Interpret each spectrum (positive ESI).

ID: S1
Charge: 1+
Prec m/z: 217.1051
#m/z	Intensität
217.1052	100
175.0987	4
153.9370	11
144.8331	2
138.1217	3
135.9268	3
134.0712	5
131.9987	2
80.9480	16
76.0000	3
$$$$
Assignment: Reads as inorganic or metal-containing ion. This scan alone may not settle the call. Confidence 0.78. Observed at 6.0 min.

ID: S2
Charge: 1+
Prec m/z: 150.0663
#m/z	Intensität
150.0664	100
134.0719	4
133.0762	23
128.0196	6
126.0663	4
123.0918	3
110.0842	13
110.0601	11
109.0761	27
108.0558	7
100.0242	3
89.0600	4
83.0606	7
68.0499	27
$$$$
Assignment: Best ion formula, uncertain: C7H8N3O+. Observed at 6.0 min.

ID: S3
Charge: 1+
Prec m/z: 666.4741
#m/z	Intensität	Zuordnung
548.3444	12
547.3419	56
491.2789	18
490.2715	10
463.2850	6	C30H39O4+
461.2694	12
435.2155	6
434.2016	6
433.2368	12
407.2220	13	C26H31O4+
377.1751	7
351.1595	12	C22H23O4+
57.0704	100	C4H9+
$$$$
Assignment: Best ion formula, uncertain: C41H64NO6+. This scan alone may not settle the call. Confidence 0.73. Observed at 5.9 min.

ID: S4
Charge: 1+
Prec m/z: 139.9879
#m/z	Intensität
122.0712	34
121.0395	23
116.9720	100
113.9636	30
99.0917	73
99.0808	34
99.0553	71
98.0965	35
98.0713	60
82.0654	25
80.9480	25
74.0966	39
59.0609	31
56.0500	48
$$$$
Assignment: No confident match or formula. Observed at 5.9 min.

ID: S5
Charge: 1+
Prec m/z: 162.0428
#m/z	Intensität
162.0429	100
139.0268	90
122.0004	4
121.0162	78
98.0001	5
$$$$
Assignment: Likely calcium adduct ion: CaC2H10N4O2+. Confidence 0.67. Observed at 5.9 min.

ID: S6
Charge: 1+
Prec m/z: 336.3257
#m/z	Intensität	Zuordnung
336.3260	38	C22H42NO+ (precursor)
319.2993	91	C22H39O+ loss of NH3
301.2884	35	C22H37+ loss of H2O + NH3
123.1169	35	C9H15+
121.1014	31	C9H13+
109.1013	65	C8H13+
97.1013	59	C7H13+
95.0856	100	C7H11+
83.0857	64	C6H11+
81.0701	88	C6H9+
69.0702	72	C5H9+
67.0546	39	C5H7+
57.0704	30	C4H9+
55.0547	26	C4H7+
$$$$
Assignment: A weak lead: FA 22:2 amide, C22H41NO, [M+H]+. Confidence 0.61. Observed at 5.9 min.

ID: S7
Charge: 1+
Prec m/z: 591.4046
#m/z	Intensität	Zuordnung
517.3307	25	C34H45O4+ loss of C4H10O
461.2694	11	C30H37O4+
432.2617	5
431.2585	33	C29H35O3+
405.2061	5	C26H29O4+
377.2117	5	C25H29O3+
375.1951	6	C25H27O3+
321.1482	7	C21H21O3+
303.1376	6	C21H19O2+
195.1382	11	C12H19O2+
109.1017	4	C8H13+
57.0704	100	C4H9+
$$$$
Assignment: Best ion formula, uncertain: C38H55O5+. Confidence 0.56. Observed at 6.0 min.

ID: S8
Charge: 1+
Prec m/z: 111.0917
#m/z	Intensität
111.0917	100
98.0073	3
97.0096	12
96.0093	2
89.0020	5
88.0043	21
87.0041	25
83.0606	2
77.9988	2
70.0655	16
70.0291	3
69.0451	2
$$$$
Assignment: The ion is C6H11N2+. This scan alone may not settle the call. Observed at 5.9 min.

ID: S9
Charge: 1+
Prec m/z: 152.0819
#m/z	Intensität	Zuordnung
152.0816	95	C7H10N3O+ (precursor)
135.0548	17	C7H7N2O+ loss of NH3
124.0870	54	C6H10N3+ loss of CO
115.9644	15
111.0917	13
111.0552	14	C5H7N2O+ loss of C2H3N
111.0203	17
110.0714	100	C5H8N3+ loss of C2H2O
109.0762	20	C6H9N2+ loss of HNCO
100.0143	15
98.0072	16
97.0096	48
89.0021	18
88.0043	60
$$$$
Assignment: Best ion formula, uncertain: C7H10N3O+. Confidence 0.75. Observed at 5.9 min.
Chance of each structure for C7H11N3O2 [M+H-H2O]+: 1-Methyl-L-histidine, Cn1cnc(CC(N)C(=O)O)c1 21% | 3-amino-4-(1H-imidazol-5-yl)butanoic acid, NC(CC(=O)O)Cc1cnc[nH]1 6% | not listed 73%

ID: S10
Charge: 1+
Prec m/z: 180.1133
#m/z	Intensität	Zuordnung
180.1130	100	C9H14N3O+ (precursor)
164.0824	19	C8H10N3O+ loss of CH4
163.0867	23	C9H11N2O+ loss of NH3
162.1030	18	C9H12N3+ loss of H2O
139.9876	28
139.0973	16
139.0863	15	C7H11N2O+ loss of C2H3N
139.0267	20
138.1025	47	C7H12N3+ loss of C2H2O
129.9789	15
126.0664	15	C5H8N3O+ loss of C4H6
121.0760	16	C7H9N2+ loss of C2H5NO
116.9720	53
111.9687	28
$$$$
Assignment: Best ion formula, uncertain: C9H14N3O+. This scan alone may not settle the call. Confidence 0.73. Observed at 5.8 min.

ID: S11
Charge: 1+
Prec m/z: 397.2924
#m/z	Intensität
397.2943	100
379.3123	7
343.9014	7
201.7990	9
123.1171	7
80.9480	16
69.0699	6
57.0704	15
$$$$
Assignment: Best ion formula, uncertain: C23H41O5+. This scan alone may not settle the call. Observed at 5.8 min.

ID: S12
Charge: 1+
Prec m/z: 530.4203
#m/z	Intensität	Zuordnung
492.4053	5	C30H54NO4+ loss of C3H2
468.3549	15
467.3523	100	C31H47O3+ loss of C2H9NO
382.2830	10
381.2791	61
195.1382	21	C12H19O2+
151.1489	5	C11H19+
139.0754	5	C8H11O2+
109.1014	5	C8H13+
57.0704	55	C4H9+
$$$$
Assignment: C33H56NO4+; most likely C33H52O4 as [M+NH4]+. No structure assigned. Confidence 0.88. Observed at 5.9 min.

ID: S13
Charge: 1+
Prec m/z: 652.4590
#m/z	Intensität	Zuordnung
618.4250	8
617.4212	52	C40H57O5+ loss of H2O + NH3
599.4062	7
543.3470	8
513.3369	11
457.2728	19
441.2792	9
385.2159	8
361.2145	8
305.1533	6	C21H21O2+
195.1381	6	C12H19O2+
181.1223	29	C11H17O2+
139.1118	6	C9H15O+
57.0704	100	C4H9+
$$$$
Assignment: Best ion formula, uncertain: C40H62NO6+. This scan alone may not settle the call. Confidence 0.63. Observed at 5.8 min.

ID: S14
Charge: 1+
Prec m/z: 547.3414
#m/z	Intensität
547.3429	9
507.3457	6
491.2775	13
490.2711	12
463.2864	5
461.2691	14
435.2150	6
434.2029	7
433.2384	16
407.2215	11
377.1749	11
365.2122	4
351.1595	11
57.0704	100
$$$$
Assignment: Candidate ion formulas, none certain: C35H47O5+ 0.76. If C35H47O5+: fragment formulas: 491.2775 C31H39O5+, 463.2864 C30H39O4+, 461.2691 C30H37O4+, 435.2150 C27H31O5+, 433.2384 C28H33O4+, 407.2215 C26H31O4+, 377.1749 C24H25O4+, 365.2122 C24H29O3+, 351.1595 C22H23O4+, 57.0704 C4H9+. Observed at 5.9 min.

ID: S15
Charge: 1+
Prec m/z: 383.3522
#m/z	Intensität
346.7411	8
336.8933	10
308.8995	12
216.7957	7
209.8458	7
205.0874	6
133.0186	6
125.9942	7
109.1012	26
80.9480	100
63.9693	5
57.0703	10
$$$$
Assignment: Best ion formula, uncertain: C24H47O3+. Much of the strong signal is not assigned to this ion. Observed at 5.8 min.

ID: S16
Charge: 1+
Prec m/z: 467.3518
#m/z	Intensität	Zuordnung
467.3520	9	C31H47O3+ (precursor)
382.2827	10
381.2790	67	C26H37O2+ loss of C5H10O
325.2159	14	C22H29O2+
255.1382	4	C17H19O2+
195.1379	12	C12H19O2+
167.1431	5	C11H19O+
151.1483	6	C11H19+
149.1324	6	C11H17+
109.1011	9	C8H13+
71.0859	10	C5H11+
57.0704	100	C4H9+
$$$$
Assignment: Best ion formula, uncertain: C31H47O3+. Confidence 0.81. Observed at 5.9 min.

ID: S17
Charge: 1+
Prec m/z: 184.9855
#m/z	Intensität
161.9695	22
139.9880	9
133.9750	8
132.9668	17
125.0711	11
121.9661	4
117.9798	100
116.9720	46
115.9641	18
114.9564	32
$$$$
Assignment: Reads as inorganic or metal-containing ion. Confidence 0.80. Observed at 6.0 min.

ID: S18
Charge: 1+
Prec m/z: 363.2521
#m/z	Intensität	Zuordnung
360.8173	5
200.0277	6
184.8891	26
164.9196	6
151.0986	5
149.0236	97	C8H5O3+
99.1166	7	C7H15+
82.9451	9
57.0704	100	C4H9+
$$$$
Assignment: [M+H]+ of C22H34O4; a weak lead is Diheptyl phthalate, CCCCCCCOC(=O)c1ccccc1C(=O)OCCCCCCC or something close to it. Class: Benzene and substituted derivatives. Confidence 0.63. Observed at 5.8 min.
Chance of each structure for C22H34O4 [M+H]+: Diisoheptyl phthalate, CC(C)CCCCOC(=O)c1ccccc1C(=O)OCCCCC(C)C 30% | Diheptyl phthalate, CCCCCCCOC(=O)c1ccccc1C(=O)OCCCCCCC 13% | bis(4,4-dimethylpentyl) benzene-1,2-dicarboxylate, CC(C)(C)CCCOC(=O)c1ccccc1C(=O)OCCCC(C)(C)C 8% | bis(2-ethylpentyl) benzene-1,2-dicarboxylate, CCCC(CC)COC(=O)c1ccccc1C(=O)OCC(CC)CCC 5% | bis(4-methylhexyl) benzene-1,2-dicarboxylate, CCC(C)CCCOC(=O)c1ccccc1C(=O)OCCCC(C)CC 5% | not listed 39%

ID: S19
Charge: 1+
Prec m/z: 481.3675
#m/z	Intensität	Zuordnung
426.3092	6
425.3055	51	C28H41O3+ loss of C4H8
395.2944	4	C27H39O2+ loss of C5H10O
370.2462	13
369.2430	100	C24H33O3+
313.1795	24	C20H25O3+
257.1174	38	C16H17O3+
233.1536	15	C15H21O2+
191.1432	16	C13H19O+
163.0755	19	C10H11O2+
135.0805	48	C9H11O+
135.0441	10	C8H7O2+
57.0704	30	C4H9+
$$$$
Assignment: Best ion formula, uncertain: C32H49O3+. Confidence 0.69. Observed at 6.0 min.

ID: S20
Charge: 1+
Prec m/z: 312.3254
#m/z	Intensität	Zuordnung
312.3263	100	C20H42NO+ (precursor)
301.2044	4
271.2834	12
271.1667	3
270.2795	34	C17H36NO+ loss of C3H6
130.8253	3
128.0832	3
83.0857	3	C6H11+
73.0288	4
57.0703	3	C4H9+
$$$$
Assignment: Best ion formula, uncertain: C20H42NO+. Confidence 0.85. Observed at 6.0 min.
Chance of each structure for C20H41NO [M+H]+: N-propan-2-ylheptadecanamide, CCCCCCCCCCCCCCCCC(=O)NC(C)C 10% | N-propylheptadecanamide, CCCCCCCCCCCCCCCCC(=O)NCCC 5% | N-methyl-N-propan-2-ylhexadecanamide, CCCCCCCCCCCCCCCC(=O)N(C)C(C)C 4% | not listed 81%

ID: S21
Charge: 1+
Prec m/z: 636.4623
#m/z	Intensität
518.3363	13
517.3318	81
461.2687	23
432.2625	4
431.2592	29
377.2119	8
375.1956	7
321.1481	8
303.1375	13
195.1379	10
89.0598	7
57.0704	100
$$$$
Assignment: Best ion formula, uncertain: C40H62NO5+. Another ion of the same compound would help confirm this. Much of the strong signal is not assigned to this ion. Observed at 6.0 min.

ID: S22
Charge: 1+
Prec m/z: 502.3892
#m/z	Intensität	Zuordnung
468.3550	14
467.3524	76	C31H47O3+ loss of H2O + NH3
382.2817	11
381.2792	98
325.2172	10
255.1381	5	C17H19O2+
195.1382	26	C12H19O2+
167.1430	7	C11H19O+
151.1475	8	C11H19+
149.1323	4	C11H17+
139.0753	5	C8H11O2+
109.1014	9	C8H13+
71.0858	6	C5H11+
57.0704	100	C4H9+
$$$$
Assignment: C31H52NO4+; most likely C31H48O4 as [M+NH4]+. No structure assigned. Confidence 0.87. Observed at 5.9 min.

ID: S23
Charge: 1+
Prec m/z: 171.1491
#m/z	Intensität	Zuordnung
171.1492	55	C9H19N2O+ (precursor)
130.0612	100
100.1121	47	C6H14N+ loss of C3H5NO
89.0710	47	C3H9N2O+ loss of C6H10
83.0856	7	C6H11+ loss of C3H8N2O
72.0447	31	C3H6NO+ loss of C6H13N
59.0608	5	C2H7N2+
$$$$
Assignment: C9H19N2O+; most likely C9H18N2O as [M+H]+. No structure assigned. Confidence 0.92. Observed at 5.9 min.

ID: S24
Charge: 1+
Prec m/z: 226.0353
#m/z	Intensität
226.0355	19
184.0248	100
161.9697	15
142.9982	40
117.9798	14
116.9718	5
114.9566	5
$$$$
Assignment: Reads as inorganic or metal-containing ion. This scan alone may not settle the call. Confidence 0.78. Observed at 6.0 min.

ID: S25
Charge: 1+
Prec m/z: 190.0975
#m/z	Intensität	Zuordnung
190.0965	100	C10H12N3O+ (precursor)
173.0815	3
172.0866	4	C10H10N3+ loss of H2O
149.0817	4
149.0705	4	C8H9N2O+ loss of C2H3N
148.0867	13	C8H10N3+ loss of C2H2O
125.0711	30	C6H9N2O+ loss of C4H3N
121.9656	5
118.0865	7
108.0551	2	C5H6N3+ loss of C5H6O
107.0604	33	C6H7N2+ loss of C4H5NO
84.0445	13	C4H6NO+
73.0287	17
66.0342	6	C4H4N+
$$$$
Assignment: C10H12N3O+; most likely C10H11N3O as [M+H]+. No structure assigned. Confidence 0.72. Observed at 5.9 min.
Chance of each structure for C10H11N3O [M+H]+: Cc1cc(C)n2c(=O)cc(C)nc2n1 (in silico) 12% | not listed 88%

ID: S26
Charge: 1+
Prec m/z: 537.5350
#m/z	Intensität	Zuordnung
537.5353	6	C34H69N2O2+ (precursor)
502.3168	5
417.2398	6
416.2441	5
299.3054	22	C18H39N2O+
283.2816	6
282.2787	100	C18H36NO+
281.2950	29	C18H37N2+
195.1379	6	C12H19O2+
109.1015	4	C8H13+
57.0704	19	C4H9+
$$$$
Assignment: [M+H]+ of C34H68N2O2; a weak lead is N-[2-(hexadecanoylamino)ethyl]hexadecanamide, CCCCCCCCCCCCCCCC(=O)NCCNC(=O)CCCCCCCCCCCCCCC or something close to it. Class: Fatty Acyls. Confidence 0.70. Observed at 6.0 min.
Chance of each structure for C34H68N2O2 [M+H]+: N-[2-(hexadecanoylamino)ethyl]hexadecanamide, CCCCCCCCCCCCCCCC(=O)NCCNC(=O)CCCCCCCCCCCCCCC 70% | 2-hexyl-N-[2-(2-hexyldecanoylamino)ethyl]decanamide, CCCCCCCCC(CCCCCC)C(=O)NCCNC(=O)C(CCCCCC)CCCCCCCC 4% | not listed 26%

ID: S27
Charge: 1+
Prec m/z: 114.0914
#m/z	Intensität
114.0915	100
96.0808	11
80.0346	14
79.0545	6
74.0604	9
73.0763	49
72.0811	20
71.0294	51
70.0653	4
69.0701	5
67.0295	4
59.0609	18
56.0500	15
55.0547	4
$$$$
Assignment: C6H12NO+; most likely C6H11NO as [M+H]+. No structure assigned. Observed at 5.8 min.

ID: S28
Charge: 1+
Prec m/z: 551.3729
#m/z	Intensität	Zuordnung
520.3495	4
519.3467	23	C34H47O4+ loss of CH4O
495.3109	6	C31H43O5+ loss of C4H8
464.2887	13
463.2843	100	C30H39O4+ loss of C5H12O
407.2232	6	C26H31O4+
313.1793	19	C20H25O3+
257.1172	16	C16H17O3+
234.1566	6
233.1537	96	C15H21O2+
57.0704	7	C4H9+
$$$$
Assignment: C35H51O5+; most likely C35H50O5 as [M+H]+. No structure assigned. Confidence 0.71. Observed at 6.0 min.

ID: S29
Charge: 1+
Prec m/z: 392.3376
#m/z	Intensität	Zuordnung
179.0916	16	C7H15O5+
151.0968	31	C6H15O4+
150.0268	8
149.0235	44
133.0863	8
89.0597	36
85.1014	10	C6H13+
73.0287	100	C3H5O2+
71.0858	23	C5H11+
57.0704	22	C4H9+
$$$$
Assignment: C21H46NO5+; most likely C21H42O5 as [M+NH4]+. No structure assigned. Confidence 0.78. Observed at 5.8 min.
Chance of each structure for C21H42O5 [M+NH4]+: CCCCCCCCCCCCCCOCCOCCOCCOC=O (in silico) 19% | not listed 81%

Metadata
Source given for the study: environmental samples
Acquired on: Q Exactive
Study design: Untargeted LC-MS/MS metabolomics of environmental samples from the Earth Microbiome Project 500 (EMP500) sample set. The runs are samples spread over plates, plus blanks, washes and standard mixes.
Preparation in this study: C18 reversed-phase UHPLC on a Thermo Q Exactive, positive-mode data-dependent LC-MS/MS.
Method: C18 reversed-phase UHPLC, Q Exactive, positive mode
Dataset: EMP 500 Metabolomics
MassIVE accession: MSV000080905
